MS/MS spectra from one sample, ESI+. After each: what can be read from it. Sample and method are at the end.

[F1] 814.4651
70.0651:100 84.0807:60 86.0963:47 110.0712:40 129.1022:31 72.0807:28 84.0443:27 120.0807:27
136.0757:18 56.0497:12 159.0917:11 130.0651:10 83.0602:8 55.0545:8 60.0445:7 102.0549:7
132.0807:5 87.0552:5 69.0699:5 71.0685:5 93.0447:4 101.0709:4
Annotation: Low-mass fragments fit 159.0917 C10H11N2+, 136.0757 C8H10NO+, 132.0807 C9H10N+, 130.0651 C9H8N+, 129.1022 C6H13N2O+, 120.0807 C8H10N+, 110.0712 C5H8N3+, 102.0549 C4H8NO2+, 87.0552 C3H7N2O+, 86.0963 C5H12N+, 84.0807 C5H10N+, 84.0443 C4H6NO+, 83.0602 C4H7N2+, 72.0807 C4H10N+, 70.0651 C4H8N+, 60.0445 C2H6NO+, 56.0497 C3H6N+, 55.0545 C4H7+. Commonly read as 136.0757 (tyrosine immonium), 120.0807 (phenylalanine immonium), 110.0712 (histidine immonium), though other structures fit. Eluted at 297 s.

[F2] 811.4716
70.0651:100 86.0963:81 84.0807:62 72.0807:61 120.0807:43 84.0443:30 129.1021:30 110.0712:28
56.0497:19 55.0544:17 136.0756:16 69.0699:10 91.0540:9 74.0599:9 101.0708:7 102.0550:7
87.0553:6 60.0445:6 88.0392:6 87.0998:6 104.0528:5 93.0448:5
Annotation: Low-mass fragments fit 136.0756 C8H10NO+, 129.1021 C6H13N2O+, 120.0807 C8H10N+, 110.0712 C5H8N3+, 102.0550 C4H8NO2+, 101.0708 C4H9N2O+, 91.0540 C7H7+, 88.0392 C3H6NO2+, 87.0553 C3H7N2O+, 86.0963 C5H12N+, 84.0807 C5H10N+, 84.0443 C4H6NO+, 74.0599 C3H8NO+, 72.0807 C4H10N+, 70.0651 C4H8N+, 69.0699 C5H9+, 60.0445 C2H6NO+, 56.0497 C3H6N+, 55.0544 C4H7+. Commonly read as 136.0756 (tyrosine immonium), 120.0807 (phenylalanine immonium), 110.0712 (histidine immonium), though other structures fit. Eluted at 297 s.

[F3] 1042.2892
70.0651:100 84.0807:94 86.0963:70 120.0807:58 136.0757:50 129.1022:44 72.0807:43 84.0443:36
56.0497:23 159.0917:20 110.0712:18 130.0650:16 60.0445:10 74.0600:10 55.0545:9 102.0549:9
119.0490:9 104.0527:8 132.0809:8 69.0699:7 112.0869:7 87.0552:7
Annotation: Low-mass fragments fit 159.0917 C10H11N2+, 136.0757 C8H10NO+, 132.0809 C9H10N+, 130.0650 C9H8N+, 129.1022 C6H13N2O+, 120.0807 C8H10N+, 112.0869 C5H10N3+, 110.0712 C5H8N3+, 102.0549 C4H8NO2+, 87.0552 C3H7N2O+, 86.0963 C5H12N+, 84.0807 C5H10N+, 84.0443 C4H6NO+, 74.0600 C3H8NO+, 72.0807 C4H10N+, 70.0651 C4H8N+, 69.0699 C5H9+, 60.0445 C2H6NO+, 56.0497 C3H6N+, 55.0545 C4H7+. Commonly read as 159.0917 (tryptophan immonium), 136.0757 (tyrosine immonium), 130.0650 (indole methylene), though other structures fit. Eluted at 298 s.

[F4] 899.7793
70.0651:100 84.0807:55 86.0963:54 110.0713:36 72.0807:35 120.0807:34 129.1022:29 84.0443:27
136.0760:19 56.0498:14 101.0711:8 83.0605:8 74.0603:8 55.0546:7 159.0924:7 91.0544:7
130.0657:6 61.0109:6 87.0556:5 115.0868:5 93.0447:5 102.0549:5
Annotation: Low-mass fragments fit 136.0760 C8H10NO+, 130.0657 C9H8N+, 129.1022 C6H13N2O+, 120.0807 C8H10N+, 110.0713 C5H8N3+, 101.0711 C4H9N2O+, 91.0544 C7H7+, 87.0556 C3H7N2O+, 86.0963 C5H12N+, 84.0807 C5H10N+, 84.0443 C4H6NO+, 83.0605 C4H7N2+, 74.0603 C3H8NO+, 72.0807 C4H10N+, 70.0651 C4H8N+, 56.0498 C3H6N+, 55.0546 C4H7+. Commonly read as 136.0760 (tyrosine immonium), 120.0807 (phenylalanine immonium), 110.0713 (histidine immonium), though other structures fit. Eluted at 299 s.

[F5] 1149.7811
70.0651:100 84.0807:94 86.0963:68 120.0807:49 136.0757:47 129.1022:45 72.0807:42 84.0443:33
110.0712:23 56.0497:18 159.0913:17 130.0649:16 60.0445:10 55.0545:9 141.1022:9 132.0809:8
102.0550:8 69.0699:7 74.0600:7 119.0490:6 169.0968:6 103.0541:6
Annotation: Low-mass fragments fit 159.0913 C10H11N2+, 141.1022 C7H13N2O+, 136.0757 C8H10NO+, 132.0809 C9H10N+, 130.0649 C9H8N+, 129.1022 C6H13N2O+, 120.0807 C8H10N+, 110.0712 C5H8N3+, 103.0541 C8H7+, 102.0550 C4H8NO2+, 86.0963 C5H12N+, 84.0807 C5H10N+, 84.0443 C4H6NO+, 74.0600 C3H8NO+, 72.0807 C4H10N+, 70.0651 C4H8N+, 69.0699 C5H9+, 60.0445 C2H6NO+, 56.0497 C3H6N+, 55.0545 C4H7+. Commonly read as 159.0913 (tryptophan immonium), 136.0757 (tyrosine immonium), 130.0649 (indole methylene), though other structures fit. Eluted at 299 s.

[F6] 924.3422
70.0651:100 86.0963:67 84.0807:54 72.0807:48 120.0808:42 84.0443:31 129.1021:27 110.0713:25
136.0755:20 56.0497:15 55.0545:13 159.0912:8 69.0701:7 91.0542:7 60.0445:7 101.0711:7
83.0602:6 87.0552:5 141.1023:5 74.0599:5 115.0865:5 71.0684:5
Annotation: Low-mass fragments fit 159.0912 C10H11N2+, 141.1023 C7H13N2O+, 136.0755 C8H10NO+, 129.1021 C6H13N2O+, 120.0808 C8H10N+, 110.0713 C5H8N3+, 101.0711 C4H9N2O+, 91.0542 C7H7+, 87.0552 C3H7N2O+, 86.0963 C5H12N+, 84.0807 C5H10N+, 84.0443 C4H6NO+, 83.0602 C4H7N2+, 72.0807 C4H10N+, 70.0651 C4H8N+, 69.0701 C5H9+, 60.0445 C2H6NO+, 56.0497 C3H6N+, 55.0545 C4H7+. Commonly read as 136.0755 (tyrosine immonium), 120.0808 (phenylalanine immonium), 110.0713 (histidine immonium), though other structures fit. Eluted at 299 s.

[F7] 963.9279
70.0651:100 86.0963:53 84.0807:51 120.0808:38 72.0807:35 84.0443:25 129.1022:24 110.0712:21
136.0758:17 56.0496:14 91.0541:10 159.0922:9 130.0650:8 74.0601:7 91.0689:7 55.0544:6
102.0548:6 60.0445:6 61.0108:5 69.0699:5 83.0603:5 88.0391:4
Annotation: Low-mass fragments fit 159.0922 C10H11N2+, 136.0758 C8H10NO+, 130.0650 C9H8N+, 129.1022 C6H13N2O+, 120.0808 C8H10N+, 110.0712 C5H8N3+, 102.0548 C4H8NO2+, 91.0541 C7H7+, 86.0963 C5H12N+, 84.0807 C5H10N+, 84.0443 C4H6NO+, 83.0603 C4H7N2+, 74.0601 C3H8NO+, 72.0807 C4H10N+, 70.0651 C4H8N+, 69.0699 C5H9+, 60.0445 C2H6NO+, 56.0496 C3H6N+, 55.0544 C4H7+. Commonly read as 136.0758 (tyrosine immonium), 120.0808 (phenylalanine immonium), 110.0712 (histidine immonium), though other structures fit. Eluted at 300 s.

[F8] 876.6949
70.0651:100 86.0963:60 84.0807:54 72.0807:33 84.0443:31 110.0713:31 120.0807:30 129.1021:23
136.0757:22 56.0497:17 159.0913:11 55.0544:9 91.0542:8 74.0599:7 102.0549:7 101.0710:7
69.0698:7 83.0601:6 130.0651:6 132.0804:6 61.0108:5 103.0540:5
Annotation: Low-mass fragments fit 159.0913 C10H11N2+, 136.0757 C8H10NO+, 132.0804 C9H10N+, 130.0651 C9H8N+, 129.1021 C6H13N2O+, 120.0807 C8H10N+, 110.0713 C5H8N3+, 102.0549 C4H8NO2+, 101.0710 C4H9N2O+, 91.0542 C7H7+, 86.0963 C5H12N+, 84.0807 C5H10N+, 84.0443 C4H6NO+, 83.0601 C4H7N2+, 74.0599 C3H8NO+, 72.0807 C4H10N+, 70.0651 C4H8N+, 69.0698 C5H9+, 56.0497 C3H6N+, 55.0544 C4H7+. Commonly read as 136.0757 (tyrosine immonium), 120.0807 (phenylalanine immonium), 110.0713 (histidine immonium), though other structures fit. Eluted at 303 s.

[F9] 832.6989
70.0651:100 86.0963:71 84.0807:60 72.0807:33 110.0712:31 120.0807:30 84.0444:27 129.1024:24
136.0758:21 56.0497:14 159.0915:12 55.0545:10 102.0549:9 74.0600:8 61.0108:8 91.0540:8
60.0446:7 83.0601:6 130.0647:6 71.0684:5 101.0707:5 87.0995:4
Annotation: Low-mass fragments fit 159.0915 C10H11N2+, 136.0758 C8H10NO+, 130.0647 C9H8N+, 129.1024 C6H13N2O+, 120.0807 C8H10N+, 110.0712 C5H8N3+, 102.0549 C4H8NO2+, 91.0540 C7H7+, 86.0963 C5H12N+, 84.0807 C5H10N+, 84.0444 C4H6NO+, 83.0601 C4H7N2+, 74.0600 C3H8NO+, 72.0807 C4H10N+, 70.0651 C4H8N+, 60.0446 C2H6NO+, 56.0497 C3H6N+, 55.0545 C4H7+. Commonly read as 136.0758 (tyrosine immonium), 120.0807 (phenylalanine immonium), 110.0712 (histidine immonium), though other structures fit. Eluted at 303 s.

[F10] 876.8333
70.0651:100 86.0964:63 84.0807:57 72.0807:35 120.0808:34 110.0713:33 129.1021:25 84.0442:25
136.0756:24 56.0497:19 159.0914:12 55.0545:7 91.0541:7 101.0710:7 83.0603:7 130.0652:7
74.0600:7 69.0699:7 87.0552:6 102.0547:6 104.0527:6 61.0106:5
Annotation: Low-mass fragments fit 159.0914 C10H11N2+, 136.0756 C8H10NO+, 130.0652 C9H8N+, 129.1021 C6H13N2O+, 120.0808 C8H10N+, 110.0713 C5H8N3+, 102.0547 C4H8NO2+, 101.0710 C4H9N2O+, 91.0541 C7H7+, 87.0552 C3H7N2O+, 86.0964 C5H12N+, 84.0807 C5H10N+, 84.0442 C4H6NO+, 83.0603 C4H7N2+, 74.0600 C3H8NO+, 72.0807 C4H10N+, 70.0651 C4H8N+, 69.0699 C5H9+, 56.0497 C3H6N+, 55.0545 C4H7+. Commonly read as 136.0756 (tyrosine immonium), 120.0808 (phenylalanine immonium), 110.0713 (histidine immonium), though other structures fit. Eluted at 304 s.

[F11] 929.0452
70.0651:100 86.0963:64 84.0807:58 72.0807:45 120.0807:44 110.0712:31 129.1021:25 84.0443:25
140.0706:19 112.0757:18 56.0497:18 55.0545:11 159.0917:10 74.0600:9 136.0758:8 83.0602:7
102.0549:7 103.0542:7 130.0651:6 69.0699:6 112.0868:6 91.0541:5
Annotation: Low-mass fragments fit 159.0917 C10H11N2+, 140.0706 C7H10NO2+, 136.0758 C8H10NO+, 130.0651 C9H8N+, 129.1021 C6H13N2O+, 120.0807 C8H10N+, 112.0868 C5H10N3+, 112.0757 C6H10NO+, 110.0712 C5H8N3+, 103.0542 C8H7+, 102.0549 C4H8NO2+, 91.0541 C7H7+, 86.0963 C5H12N+, 84.0807 C5H10N+, 84.0443 C4H6NO+, 83.0602 C4H7N2+, 74.0600 C3H8NO+, 72.0807 C4H10N+, 70.0651 C4H8N+, 69.0699 C5H9+, 56.0497 C3H6N+, 55.0545 C4H7+. Commonly read as 120.0807 (phenylalanine immonium), 110.0712 (histidine immonium), 86.0963 (leucine or isoleucine immonium), though other structures fit. Eluted at 304 s.

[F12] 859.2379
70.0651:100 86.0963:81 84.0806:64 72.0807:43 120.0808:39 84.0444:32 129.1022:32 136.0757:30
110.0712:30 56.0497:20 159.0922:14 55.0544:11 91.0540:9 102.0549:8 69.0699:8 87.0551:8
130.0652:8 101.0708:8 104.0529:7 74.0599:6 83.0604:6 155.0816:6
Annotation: Low-mass fragments fit 159.0922 C10H11N2+, 155.0816 C7H11N2O2+, 136.0757 C8H10NO+, 130.0652 C9H8N+, 129.1022 C6H13N2O+, 120.0808 C8H10N+, 110.0712 C5H8N3+, 102.0549 C4H8NO2+, 101.0708 C4H9N2O+, 91.0540 C7H7+, 87.0551 C3H7N2O+, 86.0963 C5H12N+, 84.0806 C5H10N+, 84.0444 C4H6NO+, 83.0604 C4H7N2+, 74.0599 C3H8NO+, 72.0807 C4H10N+, 70.0651 C4H8N+, 69.0699 C5H9+, 56.0497 C3H6N+, 55.0544 C4H7+. Commonly read as 136.0757 (tyrosine immonium), 120.0808 (phenylalanine immonium), 110.0712 (histidine immonium), though other structures fit. Eluted at 305 s.

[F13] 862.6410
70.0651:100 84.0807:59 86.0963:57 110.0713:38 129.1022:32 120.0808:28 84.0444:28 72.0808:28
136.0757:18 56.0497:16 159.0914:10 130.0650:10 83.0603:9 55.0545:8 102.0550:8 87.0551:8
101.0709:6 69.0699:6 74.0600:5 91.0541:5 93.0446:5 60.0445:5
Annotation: Low-mass fragments fit 159.0914 C10H11N2+, 136.0757 C8H10NO+, 130.0650 C9H8N+, 129.1022 C6H13N2O+, 120.0808 C8H10N+, 110.0713 C5H8N3+, 102.0550 C4H8NO2+, 101.0709 C4H9N2O+, 93.0446 C5H5N2+, 91.0541 C7H7+, 87.0551 C3H7N2O+, 86.0963 C5H12N+, 84.0807 C5H10N+, 84.0444 C4H6NO+, 83.0603 C4H7N2+, 74.0600 C3H8NO+, 72.0808 C4H10N+, 70.0651 C4H8N+, 69.0699 C5H9+, 60.0445 C2H6NO+, 56.0497 C3H6N+, 55.0545 C4H7+. Commonly read as 136.0757 (tyrosine immonium), 120.0808 (phenylalanine immonium), 110.0713 (histidine immonium), though other structures fit. Eluted at 306 s.

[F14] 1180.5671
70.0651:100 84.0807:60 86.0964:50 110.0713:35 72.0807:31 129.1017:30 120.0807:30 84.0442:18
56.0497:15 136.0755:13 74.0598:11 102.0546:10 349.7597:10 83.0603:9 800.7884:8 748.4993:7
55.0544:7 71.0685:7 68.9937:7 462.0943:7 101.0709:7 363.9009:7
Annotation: Low-mass fragments fit 136.0755 C8H10NO+, 120.0807 C8H10N+, 110.0713 C5H8N3+, 102.0546 C4H8NO2+, 101.0709 C4H9N2O+, 86.0964 C5H12N+, 84.0807 C5H10N+, 84.0442 C4H6NO+, 83.0603 C4H7N2+, 74.0598 C3H8NO+, 72.0807 C4H10N+, 70.0651 C4H8N+, 56.0497 C3H6N+, 55.0544 C4H7+. Commonly read as 120.0807 (phenylalanine immonium), 110.0713 (histidine immonium), 86.0964 (leucine or isoleucine immonium), though other structures fit. Eluted at 307 s.

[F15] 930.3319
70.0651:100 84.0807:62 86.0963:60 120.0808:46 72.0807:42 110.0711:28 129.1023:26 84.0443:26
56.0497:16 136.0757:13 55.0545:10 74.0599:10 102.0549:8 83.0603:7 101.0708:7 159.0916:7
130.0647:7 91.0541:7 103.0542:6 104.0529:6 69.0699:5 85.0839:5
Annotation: Low-mass fragments fit 159.0916 C10H11N2+, 136.0757 C8H10NO+, 130.0647 C9H8N+, 129.1023 C6H13N2O+, 120.0808 C8H10N+, 110.0711 C5H8N3+, 103.0542 C8H7+, 102.0549 C4H8NO2+, 101.0708 C4H9N2O+, 91.0541 C7H7+, 86.0963 C5H12N+, 84.0807 C5H10N+, 84.0443 C4H6NO+, 83.0603 C4H7N2+, 74.0599 C3H8NO+, 72.0807 C4H10N+, 70.0651 C4H8N+, 69.0699 C5H9+, 56.0497 C3H6N+, 55.0545 C4H7+. Commonly read as 120.0808 (phenylalanine immonium), 110.0711 (histidine immonium), 86.0963 (leucine or isoleucine immonium), though other structures fit. Eluted at 307 s.

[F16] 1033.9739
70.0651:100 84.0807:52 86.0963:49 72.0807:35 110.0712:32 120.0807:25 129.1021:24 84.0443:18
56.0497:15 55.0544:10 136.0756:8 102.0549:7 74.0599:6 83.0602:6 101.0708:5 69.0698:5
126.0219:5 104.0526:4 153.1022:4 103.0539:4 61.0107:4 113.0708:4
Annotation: Low-mass fragments fit 136.0756 C8H10NO+, 129.1021 C6H13N2O+, 120.0807 C8H10N+, 110.0712 C5H8N3+, 102.0549 C4H8NO2+, 101.0708 C4H9N2O+, 86.0963 C5H12N+, 84.0807 C5H10N+, 84.0443 C4H6NO+, 83.0602 C4H7N2+, 74.0599 C3H8NO+, 72.0807 C4H10N+, 70.0651 C4H8N+, 56.0497 C3H6N+, 55.0544 C4H7+. Commonly read as 120.0807 (phenylalanine immonium), 110.0712 (histidine immonium), 86.0963 (leucine or isoleucine immonium), though other structures fit. Eluted at 308 s.

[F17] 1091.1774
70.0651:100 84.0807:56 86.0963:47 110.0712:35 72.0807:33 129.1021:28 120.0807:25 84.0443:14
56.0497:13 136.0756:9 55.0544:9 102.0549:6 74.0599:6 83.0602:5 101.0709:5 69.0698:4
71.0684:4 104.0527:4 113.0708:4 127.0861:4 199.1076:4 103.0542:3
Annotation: Low-mass fragments fit 136.0756 C8H10NO+, 129.1021 C6H13N2O+, 120.0807 C8H10N+, 110.0712 C5H8N3+, 102.0549 C4H8NO2+, 101.0709 C4H9N2O+, 86.0963 C5H12N+, 84.0807 C5H10N+, 84.0443 C4H6NO+, 83.0602 C4H7N2+, 74.0599 C3H8NO+, 72.0807 C4H10N+, 70.0651 C4H8N+, 56.0497 C3H6N+, 55.0544 C4H7+. Commonly read as 120.0807 (phenylalanine immonium), 110.0712 (histidine immonium), 86.0963 (leucine or isoleucine immonium), though other structures fit. Eluted at 308 s.

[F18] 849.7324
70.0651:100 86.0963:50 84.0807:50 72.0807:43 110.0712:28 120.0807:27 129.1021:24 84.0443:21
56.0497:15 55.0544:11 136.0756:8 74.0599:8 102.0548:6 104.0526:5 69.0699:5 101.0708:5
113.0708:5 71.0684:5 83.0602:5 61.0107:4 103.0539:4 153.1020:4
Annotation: Low-mass fragments fit 136.0756 C8H10NO+, 129.1021 C6H13N2O+, 120.0807 C8H10N+, 110.0712 C5H8N3+, 102.0548 C4H8NO2+, 86.0963 C5H12N+, 84.0807 C5H10N+, 84.0443 C4H6NO+, 74.0599 C3H8NO+, 72.0807 C4H10N+, 70.0651 C4H8N+, 56.0497 C3H6N+, 55.0544 C4H7+. Commonly read as 120.0807 (phenylalanine immonium), 110.0712 (histidine immonium), 86.0963 (leucine or isoleucine immonium), though other structures fit. Eluted at 309 s.

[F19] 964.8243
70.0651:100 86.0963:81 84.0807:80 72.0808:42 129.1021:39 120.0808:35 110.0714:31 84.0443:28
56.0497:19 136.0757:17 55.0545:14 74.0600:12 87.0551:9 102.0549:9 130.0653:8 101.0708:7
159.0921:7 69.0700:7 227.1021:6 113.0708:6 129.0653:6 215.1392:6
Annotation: Low-mass fragments fit 159.0921 C10H11N2+, 136.0757 C8H10NO+, 130.0653 C9H8N+, 129.1021 C6H13N2O+, 129.0653 C5H9N2O2+, 120.0808 C8H10N+, 113.0708 C5H9N2O+, 110.0714 C5H8N3+, 102.0549 C4H8NO2+, 101.0708 C4H9N2O+, 87.0551 C3H7N2O+, 86.0963 C5H12N+, 84.0807 C5H10N+, 84.0443 C4H6NO+, 74.0600 C3H8NO+, 72.0808 C4H10N+, 70.0651 C4H8N+, 69.0700 C5H9+, 56.0497 C3H6N+, 55.0545 C4H7+. Commonly read as 136.0757 (tyrosine immonium), 120.0808 (phenylalanine immonium), 110.0714 (histidine immonium), though other structures fit. Eluted at 310 s.

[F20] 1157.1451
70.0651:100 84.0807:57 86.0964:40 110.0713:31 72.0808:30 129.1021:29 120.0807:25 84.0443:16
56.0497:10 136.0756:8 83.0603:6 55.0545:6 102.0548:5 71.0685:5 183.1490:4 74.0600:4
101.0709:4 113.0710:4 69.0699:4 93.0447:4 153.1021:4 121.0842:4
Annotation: Low-mass fragments fit 136.0756 C8H10NO+, 129.1021 C6H13N2O+, 120.0807 C8H10N+, 110.0713 C5H8N3+, 102.0548 C4H8NO2+, 86.0964 C5H12N+, 84.0807 C5H10N+, 84.0443 C4H6NO+, 83.0603 C4H7N2+, 72.0808 C4H10N+, 70.0651 C4H8N+, 56.0497 C3H6N+, 55.0545 C4H7+. Commonly read as 120.0807 (phenylalanine immonium), 110.0713 (histidine immonium), 86.0964 (leucine or isoleucine immonium), though other structures fit. Eluted at 311 s.

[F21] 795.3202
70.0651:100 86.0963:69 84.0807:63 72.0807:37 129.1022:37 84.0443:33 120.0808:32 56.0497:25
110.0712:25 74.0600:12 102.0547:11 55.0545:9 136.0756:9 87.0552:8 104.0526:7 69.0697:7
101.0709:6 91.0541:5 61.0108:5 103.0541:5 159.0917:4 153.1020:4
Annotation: Low-mass fragments fit 136.0756 C8H10NO+, 129.1022 C6H13N2O+, 120.0808 C8H10N+, 110.0712 C5H8N3+, 103.0541 C8H7+, 102.0547 C4H8NO2+, 101.0709 C4H9N2O+, 91.0541 C7H7+, 87.0552 C3H7N2O+, 86.0963 C5H12N+, 84.0807 C5H10N+, 84.0443 C4H6NO+, 74.0600 C3H8NO+, 72.0807 C4H10N+, 70.0651 C4H8N+, 69.0697 C5H9+, 56.0497 C3H6N+, 55.0545 C4H7+. Commonly read as 120.0808 (phenylalanine immonium), 110.0712 (histidine immonium), 86.0963 (leucine or isoleucine immonium), though other structures fit. Eluted at 312 s.

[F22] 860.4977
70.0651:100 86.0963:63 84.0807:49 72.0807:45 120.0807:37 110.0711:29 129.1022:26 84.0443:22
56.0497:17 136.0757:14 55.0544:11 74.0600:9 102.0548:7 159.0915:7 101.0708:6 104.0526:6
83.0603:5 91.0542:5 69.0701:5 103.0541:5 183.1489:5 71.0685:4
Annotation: Low-mass fragments fit 159.0915 C10H11N2+, 136.0757 C8H10NO+, 129.1022 C6H13N2O+, 120.0807 C8H10N+, 110.0711 C5H8N3+, 102.0548 C4H8NO2+, 101.0708 C4H9N2O+, 91.0542 C7H7+, 86.0963 C5H12N+, 84.0807 C5H10N+, 84.0443 C4H6NO+, 83.0603 C4H7N2+, 74.0600 C3H8NO+, 72.0807 C4H10N+, 70.0651 C4H8N+, 69.0701 C5H9+, 56.0497 C3H6N+, 55.0544 C4H7+. Commonly read as 120.0807 (phenylalanine immonium), 110.0711 (histidine immonium), 86.0963 (leucine or isoleucine immonium), though other structures fit. Eluted at 312 s.

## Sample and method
Organism: Mus musculus
Instrument: Q Exactive
Material: liver
Genotype: wild type
Extract: 70% methanol
Project: BAAT knockout mouse metabolome
